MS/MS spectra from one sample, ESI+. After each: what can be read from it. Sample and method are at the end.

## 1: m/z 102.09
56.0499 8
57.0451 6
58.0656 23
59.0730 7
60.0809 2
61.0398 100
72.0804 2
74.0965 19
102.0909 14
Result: Low-mass fragments fit 74.0965 C4H12N+, 57.0451 C2H5N2+, 56.0499 C3H6N+. Observed at 11.0 min.

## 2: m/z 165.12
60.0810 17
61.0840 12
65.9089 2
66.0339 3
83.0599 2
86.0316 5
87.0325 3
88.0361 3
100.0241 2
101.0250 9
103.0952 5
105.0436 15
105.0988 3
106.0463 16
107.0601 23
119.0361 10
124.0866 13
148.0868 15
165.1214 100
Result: Not annotated. Observed at 11.0 min.

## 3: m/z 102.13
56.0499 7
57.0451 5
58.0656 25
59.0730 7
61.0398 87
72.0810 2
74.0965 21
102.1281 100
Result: Unassigned. Observed at 11.1 min.

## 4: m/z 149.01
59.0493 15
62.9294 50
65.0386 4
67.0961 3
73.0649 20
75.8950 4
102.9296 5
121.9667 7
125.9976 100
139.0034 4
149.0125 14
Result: No annotation. Observed at 11.1 min.

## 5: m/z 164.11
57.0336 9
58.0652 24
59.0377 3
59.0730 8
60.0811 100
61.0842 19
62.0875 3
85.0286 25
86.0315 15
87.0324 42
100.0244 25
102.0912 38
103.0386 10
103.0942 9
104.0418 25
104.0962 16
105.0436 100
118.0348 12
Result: Low-mass fragments fit 102.0912 C5H12NO+, 60.0811 C3H10N+, 58.0652 C3H8N+. Observed at 11.1 min.

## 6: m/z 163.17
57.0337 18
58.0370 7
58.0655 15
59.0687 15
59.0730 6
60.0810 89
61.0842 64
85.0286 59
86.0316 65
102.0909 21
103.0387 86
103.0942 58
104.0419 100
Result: No annotation. Observed at 11.1 min.

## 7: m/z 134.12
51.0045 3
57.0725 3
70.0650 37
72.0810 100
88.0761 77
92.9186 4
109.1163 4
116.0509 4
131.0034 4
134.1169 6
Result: Unknown. Observed at 11.1 min.

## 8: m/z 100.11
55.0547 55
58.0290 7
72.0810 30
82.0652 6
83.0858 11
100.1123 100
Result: Unassigned. Observed at 11.1 min.

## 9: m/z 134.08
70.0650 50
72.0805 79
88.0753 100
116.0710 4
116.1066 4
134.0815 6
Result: Low-mass fragments fit 88.0753 C4H10NO+, 72.0805 C4H10N+, 70.0650 C4H8N+. Possible markers: 70.0650 (proline immonium). Observed at 11.1 min.

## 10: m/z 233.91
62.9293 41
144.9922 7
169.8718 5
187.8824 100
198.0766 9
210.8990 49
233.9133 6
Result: Likely inorganic or metal-containing ion. Estimated probability 0.80. Observed at 11.1 min.

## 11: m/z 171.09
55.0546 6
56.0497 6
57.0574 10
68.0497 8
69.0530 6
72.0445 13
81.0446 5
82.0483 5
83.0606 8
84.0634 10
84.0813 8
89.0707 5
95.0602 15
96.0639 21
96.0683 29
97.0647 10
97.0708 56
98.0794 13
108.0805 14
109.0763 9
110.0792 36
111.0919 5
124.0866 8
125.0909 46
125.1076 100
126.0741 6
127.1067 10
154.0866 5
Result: Low-mass fragments fit 154.0866 C8H12NO2+, 109.0763 C6H9N2+, 108.0805 C7H10N+, 95.0602 C5H7N2+, 83.0606 C4H7N2+, 68.0497 C4H6N+, 56.0497 C3H6N+, 55.0546 C4H7+. Observed at 11.1 min.

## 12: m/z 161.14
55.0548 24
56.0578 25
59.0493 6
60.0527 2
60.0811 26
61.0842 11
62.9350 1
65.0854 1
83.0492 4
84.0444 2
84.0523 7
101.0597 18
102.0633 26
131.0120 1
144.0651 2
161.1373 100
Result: Low-mass fragments fit 60.0811 C3H10N+. Observed at 11.1 min.

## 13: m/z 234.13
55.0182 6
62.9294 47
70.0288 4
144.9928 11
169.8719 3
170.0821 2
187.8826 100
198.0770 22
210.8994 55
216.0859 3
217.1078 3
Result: Likely inorganic or metal-containing ion. Estimated probability 0.80. Observed at 11.1 min.

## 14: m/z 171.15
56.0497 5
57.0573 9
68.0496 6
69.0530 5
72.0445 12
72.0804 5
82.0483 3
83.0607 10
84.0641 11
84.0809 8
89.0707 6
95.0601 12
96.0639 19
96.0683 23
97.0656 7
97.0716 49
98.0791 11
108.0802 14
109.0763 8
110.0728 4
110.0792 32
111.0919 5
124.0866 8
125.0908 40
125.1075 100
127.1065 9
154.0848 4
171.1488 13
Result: Low-mass fragments fit 125.1075 C7H13N2+, 89.0707 C3H9N2O+, 84.0809 C5H10N+, 83.0607 C4H7N2+, 72.0804 C4H10N+, 72.0445 C3H6NO+, 68.0496 C4H6N+, 56.0497 C3H6N+. Observed at 11.1 min.

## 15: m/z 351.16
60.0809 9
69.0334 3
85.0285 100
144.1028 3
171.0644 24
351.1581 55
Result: Low-mass fragments fit 85.0285 C4H5O2+, 60.0809 C3H10N+. Possible markers: 85.0285 (the acylcarnitine marker). Observed at 11.1 min.

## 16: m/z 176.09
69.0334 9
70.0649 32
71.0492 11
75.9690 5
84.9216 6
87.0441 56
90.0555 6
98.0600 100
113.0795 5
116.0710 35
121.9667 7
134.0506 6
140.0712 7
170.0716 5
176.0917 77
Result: Low-mass fragments fit 98.0600 C5H8NO+, 87.0441 C4H7O2+, 71.0492 C4H7O+, 70.0649 C4H8N+, 69.0334 C4H5O+. Possible markers: 70.0649 (proline immonium). Observed at 11.2 min.

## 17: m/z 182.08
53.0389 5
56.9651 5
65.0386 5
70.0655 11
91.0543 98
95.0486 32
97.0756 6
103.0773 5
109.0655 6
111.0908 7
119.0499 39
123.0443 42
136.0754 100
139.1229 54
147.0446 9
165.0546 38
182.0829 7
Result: Low-mass fragments fit 136.0754 C8H10NO+, 123.0443 C7H7O2+, 91.0543 C7H7+, 70.0655 C4H8N+. Possible markers: 136.0754 (tyrosine immonium), 91.0543 (benzyl or tropylium). Observed at 11.2 min.

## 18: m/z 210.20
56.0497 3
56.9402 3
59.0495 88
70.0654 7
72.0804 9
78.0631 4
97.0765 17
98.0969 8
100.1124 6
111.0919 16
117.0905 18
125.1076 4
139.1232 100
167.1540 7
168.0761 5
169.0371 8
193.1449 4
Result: No annotation. Observed at 11.2 min.

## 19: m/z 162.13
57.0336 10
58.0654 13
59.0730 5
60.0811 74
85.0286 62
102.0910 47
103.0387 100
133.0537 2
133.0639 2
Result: Ion formula probably C8H18NO2+. The selected precursor is its M+2 isotope peak. Estimated probability 0.58. Observed at 11.2 min.

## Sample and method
Organism: Homo sapiens
MS platform: Q Exactive
Study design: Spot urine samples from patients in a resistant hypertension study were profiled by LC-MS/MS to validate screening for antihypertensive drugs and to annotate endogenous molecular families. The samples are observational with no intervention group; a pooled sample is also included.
Method: pHILIC, Q Exactive, positive mode MS/MS
Clinical group: resistant hypertension patients
Material: urine
Extract: chloroform/methanol/water (1:3:1)
Smoking: ExSmoker
Dataset: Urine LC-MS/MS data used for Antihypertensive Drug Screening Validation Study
